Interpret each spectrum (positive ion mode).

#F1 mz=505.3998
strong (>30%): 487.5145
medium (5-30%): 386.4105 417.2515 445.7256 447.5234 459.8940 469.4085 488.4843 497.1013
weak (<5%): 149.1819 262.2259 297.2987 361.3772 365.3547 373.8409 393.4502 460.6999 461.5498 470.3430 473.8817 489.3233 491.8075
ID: Ion formula probably C30H53N2O4+. A better scan would help confirm this. Some main peaks are unassigned, so the spectrum may be mixed. Eluted at 3031 s.

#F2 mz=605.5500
strong (>30%): 265.1960 [C20H25+]
medium (5-30%): 135.1030 151.1047 247.1938 249.2817 267.2191 321.3282 531.5429 549.4833 587.5580
weak (<5%): 137.0638 149.0493 163.1451 165.1580 177.0471 266.2219 303.2017 323.3379 325.2774 341.3617 547.6393 588.6719
ID: Ion formula probably C39H73O4+. Eluted at 3109 s.

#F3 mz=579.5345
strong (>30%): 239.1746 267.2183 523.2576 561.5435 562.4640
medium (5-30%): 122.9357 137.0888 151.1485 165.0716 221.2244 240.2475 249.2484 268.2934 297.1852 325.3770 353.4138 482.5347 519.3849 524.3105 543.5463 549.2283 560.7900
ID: Composition C37H71O4+; not identified further. A better scan would help confirm this. Eluted at 3079 s.

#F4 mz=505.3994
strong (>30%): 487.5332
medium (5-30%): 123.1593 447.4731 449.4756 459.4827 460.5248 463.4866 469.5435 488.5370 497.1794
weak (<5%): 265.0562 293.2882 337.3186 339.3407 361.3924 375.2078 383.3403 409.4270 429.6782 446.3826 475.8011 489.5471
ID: Ion formula probably C30H53N2O4+. A better scan would help confirm this. Some main peaks are unassigned, so the spectrum may be mixed. Eluted at 3101 s.

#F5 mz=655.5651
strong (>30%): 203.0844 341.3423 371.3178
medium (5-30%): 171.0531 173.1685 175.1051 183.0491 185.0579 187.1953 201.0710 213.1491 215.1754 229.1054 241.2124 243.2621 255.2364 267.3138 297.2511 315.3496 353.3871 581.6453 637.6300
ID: Composition C43H75O4+; not identified further. A better scan would help confirm this. Eluted at 3107 s.

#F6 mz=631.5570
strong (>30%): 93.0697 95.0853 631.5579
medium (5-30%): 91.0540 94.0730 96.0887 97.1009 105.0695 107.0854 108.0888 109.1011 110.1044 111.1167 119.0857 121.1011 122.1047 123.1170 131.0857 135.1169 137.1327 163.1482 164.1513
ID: Fragments with one fitting formula: 163.1482 C12H19+, 137.1327 C10H17+, 135.1169 C10H15+, 131.0857 C10H11+, 123.1170 C9H15+, 121.1011 C9H13+, 119.0857 C9H11+, 111.1167 C8H15+, 109.1011 C8H13+, 107.0854 C8H11+, 105.0695 C8H9+, 97.1009 C7H13+, 95.0853 C7H11+, 93.0697 C7H9+, 91.0540 C7H7+. Often a marker: 91.0540 (benzyl or tropylium); isomers are possible. Eluted at 3041 s.

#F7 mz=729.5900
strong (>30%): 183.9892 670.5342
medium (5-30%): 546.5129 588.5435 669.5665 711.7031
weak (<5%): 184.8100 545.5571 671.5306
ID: Composition C41H82N2O6P+; not identified further. A better scan would help confirm this. Eluted at 3159 s.

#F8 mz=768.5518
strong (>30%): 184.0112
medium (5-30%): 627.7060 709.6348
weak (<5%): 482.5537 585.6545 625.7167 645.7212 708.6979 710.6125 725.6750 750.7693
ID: Ion formula probably C43H79NO8P+. Some main peaks are unassigned, so the spectrum may be mixed. Eluted at 3111 s.

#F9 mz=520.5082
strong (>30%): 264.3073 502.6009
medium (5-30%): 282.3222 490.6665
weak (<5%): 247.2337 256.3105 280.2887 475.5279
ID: Composition C34H66NO2+; not identified further. A better scan would help confirm this. Some main peaks are unassigned, so the spectrum may be mixed. Eluted at 3134 s.

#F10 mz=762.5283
strong (>30%): 184.0735 [C5H15NO4P+]
medium (5-30%): 185.0771 577.5191 [C37H69O4+ loss of C3H8NO6P]
weak (<5%): 186.0776 621.4804 703.4656 719.4488
ID: C40H77NO10P+; most likely C40H76NO10P as [M+H]+. No structure assigned. Likely class: Glycerophospholipids. (p = 0.96). Eluted at 3146 s.

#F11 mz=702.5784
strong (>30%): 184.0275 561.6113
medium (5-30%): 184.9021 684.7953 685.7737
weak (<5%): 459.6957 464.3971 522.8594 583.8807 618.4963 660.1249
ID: Composition C40H78NO8+; not identified further. What was isolated is the M+2 isotope of that ion. Eluted at 3136 s.

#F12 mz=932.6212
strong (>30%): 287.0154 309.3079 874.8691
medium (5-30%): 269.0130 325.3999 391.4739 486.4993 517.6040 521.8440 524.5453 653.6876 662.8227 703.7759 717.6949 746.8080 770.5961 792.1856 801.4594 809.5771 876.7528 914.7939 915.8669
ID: Tentatively the lipid PI 40:4 (C49H87O13P, [M+NH4]+). Eluted at 3112 s.

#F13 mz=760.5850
strong (>30%): 183.9996 [C3H7NO6P+]
medium (5-30%): 575.5649 619.6484 717.5245
weak (<5%): 185.0364 186.0086 431.1328 496.4855 502.8459 504.1761 505.1339 532.5912 533.5456 606.5038 620.7064 637.4772 701.5632 702.8059 718.6587 742.8477 743.7702 751.3454
ID: Likely the lipid PC 34:1 (C42H82NO8P, [M+H]+). (p = 0.76). Eluted at 3069 s.

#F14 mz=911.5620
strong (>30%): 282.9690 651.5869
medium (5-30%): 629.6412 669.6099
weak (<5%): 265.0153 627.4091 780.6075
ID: C47H85NaO13P+; most likely C47H85O13P as [M+Na]+. No structure assigned. A better scan would help confirm this. (p = 0.75). Eluted at 3036 s.

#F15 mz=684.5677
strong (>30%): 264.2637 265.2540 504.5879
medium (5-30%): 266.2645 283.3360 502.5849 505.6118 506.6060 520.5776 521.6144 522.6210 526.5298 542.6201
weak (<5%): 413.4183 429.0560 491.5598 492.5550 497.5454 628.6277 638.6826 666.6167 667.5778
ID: Likely inorganic or metal-containing ion. (p = 0.65). Eluted at 3137 s.

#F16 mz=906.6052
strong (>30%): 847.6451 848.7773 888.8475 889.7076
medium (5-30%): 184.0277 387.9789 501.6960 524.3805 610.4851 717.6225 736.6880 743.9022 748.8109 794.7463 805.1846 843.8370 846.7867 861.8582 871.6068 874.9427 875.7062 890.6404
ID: Ion formula probably C47H89NO13P+. Some main peaks are unassigned, so the spectrum may be mixed. Eluted at 3110 s.

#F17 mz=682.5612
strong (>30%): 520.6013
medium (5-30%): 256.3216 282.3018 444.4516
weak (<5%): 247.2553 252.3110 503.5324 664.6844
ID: Ion formula probably C40H76NO7+. A better scan would help confirm this. Some main peaks are unassigned, so the spectrum may be mixed. Eluted at 3127 s.

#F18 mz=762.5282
strong (>30%): 184.0733 [C5H15NO4P+]
medium (5-30%): 185.0769 577.5181 [C37H69O4+ loss of C3H8NO6P]
weak (<5%): 124.9997 186.0772
ID: C40H77NO10P+; most likely C40H76NO10P as [M+H]+. No structure assigned. Likely class: Glycerophospholipids. (p = 0.97). Eluted at 3073 s.

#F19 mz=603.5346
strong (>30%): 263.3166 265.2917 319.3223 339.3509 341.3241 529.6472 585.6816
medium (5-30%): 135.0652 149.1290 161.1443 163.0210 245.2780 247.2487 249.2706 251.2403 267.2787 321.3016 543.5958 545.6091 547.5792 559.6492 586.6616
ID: Composition C39H71O4+; not identified further. A better scan would help confirm this. Some main peaks are unassigned, so the spectrum may be mixed. Eluted at 3071 s.

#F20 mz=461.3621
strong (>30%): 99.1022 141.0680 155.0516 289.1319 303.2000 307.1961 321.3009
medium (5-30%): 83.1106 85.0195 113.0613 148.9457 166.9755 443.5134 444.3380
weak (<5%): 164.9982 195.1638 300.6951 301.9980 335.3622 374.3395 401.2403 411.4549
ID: Ion formula probably C29H49O4+. A better scan would help confirm this. Some main peaks are unassigned, so the spectrum may be mixed. Eluted at 3057 s.

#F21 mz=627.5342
strong (>30%): 91.0539 [C7H7+] 95.0852 [C7H11+] 119.0855 [C9H11+] 314.3416 341.3047 [C21H41O3+]
medium (5-30%): 93.0696 [C7H9+] 97.1008 [C7H13+] 105.0696 [C8H9+] 107.0852 [C8H11+] 109.1010 [C8H13+] 117.0696 [C9H9+] 121.1011 [C9H13+] 123.1168 [C9H15+] 131.0850 [C10H11+] 133.1011 [C10H13+] 137.1330 [C10H17+] 147.1167 [C11H15+] 161.1313 171.1170 [C13H15+] 203.1792 [C15H23+] 395.3163 [C24H43O4+] 627.5323 [C41H71O4+ (precursor)]
ID: Ion formula probably C41H71O4+. Eluted at 3060 s.

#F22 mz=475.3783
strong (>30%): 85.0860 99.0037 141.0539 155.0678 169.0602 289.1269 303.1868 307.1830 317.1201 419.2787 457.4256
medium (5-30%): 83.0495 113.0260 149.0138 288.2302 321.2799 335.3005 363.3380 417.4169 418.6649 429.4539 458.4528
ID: Composition C30H51O4+; not identified further. A better scan would help confirm this. Some main peaks are unassigned, so the spectrum may be mixed. Eluted at 3078 s.

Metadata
Species: Homo sapiens
Acquired on: LTQ Orbitrap Velos
Study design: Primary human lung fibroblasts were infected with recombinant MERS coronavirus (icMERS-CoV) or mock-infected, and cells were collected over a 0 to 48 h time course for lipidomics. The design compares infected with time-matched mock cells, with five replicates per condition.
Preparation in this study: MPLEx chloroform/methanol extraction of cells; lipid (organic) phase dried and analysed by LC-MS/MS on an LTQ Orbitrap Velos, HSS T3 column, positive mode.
Material: primary lung fibroblasts
Treatment: mock infection (no virus)
Method: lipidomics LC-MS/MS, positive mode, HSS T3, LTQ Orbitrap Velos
Time: 12 h
Project: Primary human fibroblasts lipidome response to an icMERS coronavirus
